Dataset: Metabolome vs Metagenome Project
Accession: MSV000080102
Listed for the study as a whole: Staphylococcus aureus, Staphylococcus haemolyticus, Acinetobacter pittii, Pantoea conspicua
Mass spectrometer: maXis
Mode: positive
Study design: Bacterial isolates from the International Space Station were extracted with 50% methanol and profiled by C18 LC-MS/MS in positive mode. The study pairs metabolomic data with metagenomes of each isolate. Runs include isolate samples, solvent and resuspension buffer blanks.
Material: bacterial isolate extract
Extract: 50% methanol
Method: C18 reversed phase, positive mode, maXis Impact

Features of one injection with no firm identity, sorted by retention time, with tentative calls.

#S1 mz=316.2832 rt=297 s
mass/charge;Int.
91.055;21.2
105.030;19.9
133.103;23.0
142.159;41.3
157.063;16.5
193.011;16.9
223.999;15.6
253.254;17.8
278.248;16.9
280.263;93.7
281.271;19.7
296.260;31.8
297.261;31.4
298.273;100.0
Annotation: Ion formula probably C18H38NO3+. Some main peaks are unassigned, so the spectrum may be mixed.

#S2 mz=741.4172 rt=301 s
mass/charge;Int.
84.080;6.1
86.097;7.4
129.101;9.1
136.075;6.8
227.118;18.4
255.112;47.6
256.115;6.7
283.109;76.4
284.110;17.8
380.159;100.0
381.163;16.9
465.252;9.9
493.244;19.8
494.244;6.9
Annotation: Small ions: 86.097 C5H12N+, 84.080 C5H10N+.

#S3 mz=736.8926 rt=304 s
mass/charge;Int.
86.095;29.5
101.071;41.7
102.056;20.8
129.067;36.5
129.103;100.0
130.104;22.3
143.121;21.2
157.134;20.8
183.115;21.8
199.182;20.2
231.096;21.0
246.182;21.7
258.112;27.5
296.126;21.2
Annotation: Small ions: 157.134 C8H17N2O+, 129.103 C6H13N2O+, 101.071 C4H9N2O+.

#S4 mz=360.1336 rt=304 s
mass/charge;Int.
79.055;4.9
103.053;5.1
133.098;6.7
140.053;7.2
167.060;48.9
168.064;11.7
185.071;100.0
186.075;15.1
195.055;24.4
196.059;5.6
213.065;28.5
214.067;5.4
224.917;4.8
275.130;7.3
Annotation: Tentatively O=C(NC(Cc1ccccc1)C(=O)O)c1nccc2c1[nH]c1ccccc12 (C21H17N3O3, [M+H]+). Class: Carboxylic acids and derivatives. Confidence 0.68.
Ranked candidates for C21H17N3O3 [M+H]+: O=C(NC(Cc1ccccc1)C(=O)O)c1nccc2c1[nH]c1ccccc12: 0.68; O=C(NC(Cc1ccccc1)C(=O)O)c1cc2c(cn1)[nH]c1ccccc12: 0.06; none of these: 0.26
Fragment ions: 167.060 C11H7N2+; 185.071 C11H9N2O+; 195.055 C12H7N2O+; 213.065 C12H9N2O2+

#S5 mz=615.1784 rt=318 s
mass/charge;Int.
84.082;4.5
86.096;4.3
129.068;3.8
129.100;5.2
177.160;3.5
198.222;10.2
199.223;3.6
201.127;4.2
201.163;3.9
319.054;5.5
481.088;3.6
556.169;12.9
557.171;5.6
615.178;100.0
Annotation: Small ions: 86.096 C5H12N+. Often a marker: 86.096 (leucine or isoleucine immonium); isomers are possible.

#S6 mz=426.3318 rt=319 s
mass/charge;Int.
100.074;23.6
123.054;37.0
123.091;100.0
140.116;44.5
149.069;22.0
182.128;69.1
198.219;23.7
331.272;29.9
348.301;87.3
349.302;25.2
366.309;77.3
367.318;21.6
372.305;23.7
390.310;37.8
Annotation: Neutral losses: 2 H2O to 390.310, C2H4O2 to 366.309. Small ions: 123.091 C7H11N2+.

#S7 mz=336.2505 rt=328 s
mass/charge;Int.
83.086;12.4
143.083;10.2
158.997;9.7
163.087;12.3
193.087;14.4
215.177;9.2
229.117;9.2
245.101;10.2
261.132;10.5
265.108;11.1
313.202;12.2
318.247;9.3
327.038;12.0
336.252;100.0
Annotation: Composition C18H35NNaO3+; not identified further. This ion alone may not settle the call.

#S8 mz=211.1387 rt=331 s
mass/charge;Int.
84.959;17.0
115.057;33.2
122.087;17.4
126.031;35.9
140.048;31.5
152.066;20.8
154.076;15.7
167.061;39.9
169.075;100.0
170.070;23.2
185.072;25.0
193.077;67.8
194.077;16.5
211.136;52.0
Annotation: Neutral losses: C3H9N to 152.066.

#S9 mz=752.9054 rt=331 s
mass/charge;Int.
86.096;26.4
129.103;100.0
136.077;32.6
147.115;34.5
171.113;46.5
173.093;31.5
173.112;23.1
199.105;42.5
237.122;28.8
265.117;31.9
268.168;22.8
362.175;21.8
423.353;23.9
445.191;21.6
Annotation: Small ions: 136.077 C8H10NO+, 86.096 C5H12N+. Often a marker: 136.077 (tyrosine immonium), 86.096 (leucine or isoleucine immonium); isomers are possible.

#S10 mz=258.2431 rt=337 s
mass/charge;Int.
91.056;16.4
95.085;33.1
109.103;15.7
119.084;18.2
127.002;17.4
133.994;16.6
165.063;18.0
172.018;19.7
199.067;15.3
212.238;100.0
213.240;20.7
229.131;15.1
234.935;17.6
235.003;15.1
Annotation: Composition C15H32NO2+; not identified further. Some main peaks are unassigned, so the spectrum may be mixed.

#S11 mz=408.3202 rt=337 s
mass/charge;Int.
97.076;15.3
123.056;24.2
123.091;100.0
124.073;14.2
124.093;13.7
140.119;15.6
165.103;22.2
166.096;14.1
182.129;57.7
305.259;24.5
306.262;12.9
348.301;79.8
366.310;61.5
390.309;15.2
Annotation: Neutral losses: H2O to 390.309, C2H2O to 366.310. Ranked ion formulas (unconfirmed): C23H42N3O3+, score 0.82; C21H43N3NaO3+, score 0.09. The first would be C23H41N3O3 as [M+H]+. Under C23H42N3O3+: main product ions: 390.309 C23H40N3O2+, 366.310 C21H40N3O2+, 348.301 C21H38N3O+, 305.259 C19H33N2O+, 182.129 C9H16N3O+, 165.103 C9H13N2O+, 140.119 C7H14N3+, 123.091 C7H11N2+, 123.056 C6H7N2O+, 97.076 C5H9N2+.

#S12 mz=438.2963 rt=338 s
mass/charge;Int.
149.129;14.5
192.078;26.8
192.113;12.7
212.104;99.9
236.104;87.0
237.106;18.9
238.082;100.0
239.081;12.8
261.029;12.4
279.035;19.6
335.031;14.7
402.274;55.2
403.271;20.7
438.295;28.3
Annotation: Neutral losses: 2 H2O to 402.274.

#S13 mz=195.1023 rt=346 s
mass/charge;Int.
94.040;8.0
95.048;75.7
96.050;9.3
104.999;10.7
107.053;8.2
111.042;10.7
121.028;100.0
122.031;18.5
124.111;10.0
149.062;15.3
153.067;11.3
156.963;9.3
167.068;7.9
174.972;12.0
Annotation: Likely formula C11H14O3 ([M+H]+, ion C11H15O3+). Confidence 0.90.
Fragment ions: 95.048 C6H7O+; 121.028 C7H5O2+ (C4H10O lost)

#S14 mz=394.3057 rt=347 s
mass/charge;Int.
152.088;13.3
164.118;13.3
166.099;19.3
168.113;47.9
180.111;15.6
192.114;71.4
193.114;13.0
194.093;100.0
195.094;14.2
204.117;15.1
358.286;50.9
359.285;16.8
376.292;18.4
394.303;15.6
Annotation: Neutral losses: 2 H2O to 358.286. Ranked ion formulas (unconfirmed): C22H40N3O3+, score 0.76; C20H45NO4P+, score 0.12. The first would be C22H39N3O3 as [M+H]+. Under C22H40N3O3+: peaks explained: 358.286 C22H36N3O+, 194.093 C9H12N3O2+, 192.114 C10H14N3O+, 168.113 C8H14N3O+, 164.118 C9H14N3+.

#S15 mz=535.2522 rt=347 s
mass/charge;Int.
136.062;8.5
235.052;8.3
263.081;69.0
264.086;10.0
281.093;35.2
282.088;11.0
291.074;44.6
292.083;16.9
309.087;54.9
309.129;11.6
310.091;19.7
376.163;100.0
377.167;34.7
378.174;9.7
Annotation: No annotation.

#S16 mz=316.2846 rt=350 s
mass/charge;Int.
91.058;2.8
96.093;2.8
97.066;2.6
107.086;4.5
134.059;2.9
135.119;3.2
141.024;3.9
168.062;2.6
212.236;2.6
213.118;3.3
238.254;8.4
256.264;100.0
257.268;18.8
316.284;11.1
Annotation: Composition C18H38NO3+; not identified further. This scan alone may not settle the call. Confidence 0.97.
Fragment ions: 107.086 C8H11+; 256.264 C16H34NO+ (C2H4O2 lost); 316.284 C18H38NO3+ (precursor)

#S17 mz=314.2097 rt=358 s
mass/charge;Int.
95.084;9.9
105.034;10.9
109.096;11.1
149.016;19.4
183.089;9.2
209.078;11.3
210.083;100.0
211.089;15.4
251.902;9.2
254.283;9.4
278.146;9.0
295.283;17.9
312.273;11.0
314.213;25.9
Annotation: Not annotated.

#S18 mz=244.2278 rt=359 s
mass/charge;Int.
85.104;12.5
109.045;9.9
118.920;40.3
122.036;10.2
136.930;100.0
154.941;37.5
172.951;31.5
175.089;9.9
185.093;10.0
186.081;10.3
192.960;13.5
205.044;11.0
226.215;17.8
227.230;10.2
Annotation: Ion formula probably C14H30NO2+. Some main peaks are unassigned, so the spectrum may be mixed.

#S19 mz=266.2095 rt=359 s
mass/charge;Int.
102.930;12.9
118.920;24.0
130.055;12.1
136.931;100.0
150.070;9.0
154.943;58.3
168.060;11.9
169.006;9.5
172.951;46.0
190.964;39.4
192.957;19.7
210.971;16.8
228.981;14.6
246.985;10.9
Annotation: No annotation.

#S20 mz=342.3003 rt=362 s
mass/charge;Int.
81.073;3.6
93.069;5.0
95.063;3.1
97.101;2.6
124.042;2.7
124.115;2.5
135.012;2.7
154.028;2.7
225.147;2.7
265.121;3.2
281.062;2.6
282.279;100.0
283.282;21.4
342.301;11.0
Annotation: Composition C20H40NO3+; not identified further. This scan alone may not settle the call. Confidence 0.96.
Fragment ions: 93.069 C7H9+; 282.279 C18H36NO+ (C2H4O2 lost); 342.301 C20H40NO3+ (precursor)

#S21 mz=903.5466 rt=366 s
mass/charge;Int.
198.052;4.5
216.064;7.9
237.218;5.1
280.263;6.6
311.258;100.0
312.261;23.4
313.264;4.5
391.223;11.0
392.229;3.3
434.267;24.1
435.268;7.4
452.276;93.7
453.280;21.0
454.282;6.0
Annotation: Ion formula probably C42H85N2O14P2+. Class: Glycerophospholipids. Confidence 0.82.
Fragment ions: 198.052 C5H13NO5P+; 280.263 C18H34NO+; 311.258 C19H35O3+

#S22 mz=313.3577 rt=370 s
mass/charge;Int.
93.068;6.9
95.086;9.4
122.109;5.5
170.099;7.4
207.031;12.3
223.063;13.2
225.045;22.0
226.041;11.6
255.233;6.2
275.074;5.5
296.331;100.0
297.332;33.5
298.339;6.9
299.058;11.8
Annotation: Ion formula probably C20H45N2+. Some main peaks are unassigned, so the spectrum may be mixed.

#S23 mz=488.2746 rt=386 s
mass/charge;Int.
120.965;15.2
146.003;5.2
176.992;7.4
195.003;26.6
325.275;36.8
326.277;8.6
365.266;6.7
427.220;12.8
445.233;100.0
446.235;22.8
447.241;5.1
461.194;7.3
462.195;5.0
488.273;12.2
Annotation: Tentatively the lipid LPE 17:1 (C22H44NO7P, [M+Na]+). This scan alone may not settle the call. Confidence 0.68.
Fragment ions: 176.992 C3H7NaO5P+; 195.003 C3H9NaO6P+; 325.275 C20H37O3+; 365.266 C20H38NaO4+; 427.220 C20H37NaO6P+ (C2H7NO lost); 445.233 C20H39NaO7P+ (C2H5N lost); 488.273 C22H44NNaO7P+ (precursor)

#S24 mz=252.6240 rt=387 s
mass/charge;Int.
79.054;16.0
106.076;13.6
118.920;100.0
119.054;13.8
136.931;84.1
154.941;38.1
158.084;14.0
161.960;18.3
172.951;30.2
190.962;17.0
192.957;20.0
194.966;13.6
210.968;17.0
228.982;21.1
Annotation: Likely inorganic or metal-containing ion. This scan alone may not settle the call. Confidence 0.75.

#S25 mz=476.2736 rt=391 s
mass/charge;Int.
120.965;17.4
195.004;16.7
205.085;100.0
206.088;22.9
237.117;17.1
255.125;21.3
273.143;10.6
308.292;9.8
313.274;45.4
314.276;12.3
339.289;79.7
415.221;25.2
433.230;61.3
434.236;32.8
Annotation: Probably LPE 16:0, C21H44NO7P, as [M+Na]+. Confidence 0.75.
Fragment ions: 205.085 C12H13O3+; 308.292 C18H39NNaO+; 313.274 C19H37O3+; 415.221 C19H37NaO6P+ (C2H7NO lost); 433.230 C19H39NaO7P+ (C2H5N lost)

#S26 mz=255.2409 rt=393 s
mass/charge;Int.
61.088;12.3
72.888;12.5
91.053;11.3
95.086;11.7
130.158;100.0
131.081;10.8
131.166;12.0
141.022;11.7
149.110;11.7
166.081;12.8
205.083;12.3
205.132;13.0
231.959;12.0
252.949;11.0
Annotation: Not annotated.

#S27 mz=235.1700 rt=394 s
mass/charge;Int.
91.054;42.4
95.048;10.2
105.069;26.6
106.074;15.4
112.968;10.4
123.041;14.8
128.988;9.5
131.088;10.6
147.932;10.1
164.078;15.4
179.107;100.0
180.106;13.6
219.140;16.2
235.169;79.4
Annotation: Likely formula C15H22O2 ([M+H]+, ion C15H23O2+). Confidence 0.79.
Fragment ions: 91.054 C7H7+; 105.069 C8H9+; 179.107 C11H15O2+ (C4H8 lost); 235.169 C15H23O2+ (precursor)

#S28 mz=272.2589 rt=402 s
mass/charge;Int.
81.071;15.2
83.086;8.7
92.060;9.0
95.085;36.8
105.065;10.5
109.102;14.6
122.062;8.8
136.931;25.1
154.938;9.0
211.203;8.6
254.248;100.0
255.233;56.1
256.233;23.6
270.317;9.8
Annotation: [M+H]+ of C16H33NO2; a weak lead is Myristoyl Ethanolamide, CCCCCCCCCCCCCC(=O)NCCO or something close to it. Confidence 0.65.
Ranked candidates for C16H33NO2 [M+H]+: Myristoyl Ethanolamide, CCCCCCCCCCCCCC(=O)NCCO: 0.43; none of these: 0.57
Fragment ions: 81.071 C6H9+; 83.086 C6H11+; 95.085 C7H11+; 109.102 C8H13+; 254.248 C16H32NO+ (H2O lost); 255.233 C16H31O2+ (NH3 lost)

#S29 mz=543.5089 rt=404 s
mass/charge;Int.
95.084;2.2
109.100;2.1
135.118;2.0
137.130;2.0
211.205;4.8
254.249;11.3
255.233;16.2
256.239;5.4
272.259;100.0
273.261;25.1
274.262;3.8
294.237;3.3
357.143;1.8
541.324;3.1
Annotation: [2M+H]+ of C16H33NO2; a weak lead is Myristoyl Ethanolamide, CCCCCCCCCCCCCC(=O)NCCO or something close to it. This ion alone may not settle the call. Confidence 0.52.
Fragment ions: 211.205 C14H27O+; 255.233 C16H31O2+; 272.259 C16H34NO2+
